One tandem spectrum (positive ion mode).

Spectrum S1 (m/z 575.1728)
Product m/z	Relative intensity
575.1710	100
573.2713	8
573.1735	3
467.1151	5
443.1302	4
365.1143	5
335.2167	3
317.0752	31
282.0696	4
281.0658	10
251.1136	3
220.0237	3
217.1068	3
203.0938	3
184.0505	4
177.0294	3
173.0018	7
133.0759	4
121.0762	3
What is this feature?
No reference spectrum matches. No formula scored well. Neutral losses: C5H8O4 to 443.1302. Small ions: 133.0759 C8H9N2+, 121.0762 C7H9N2+. It comes off at 3.4 min.

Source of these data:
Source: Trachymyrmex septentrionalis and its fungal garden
Mass spectrometer: impact HD
This injection: extract: dichloromethane:methanol 2:1; latitude and longitude as deposited: 35.86 N, 78.76 W; material: fungus garden
Title: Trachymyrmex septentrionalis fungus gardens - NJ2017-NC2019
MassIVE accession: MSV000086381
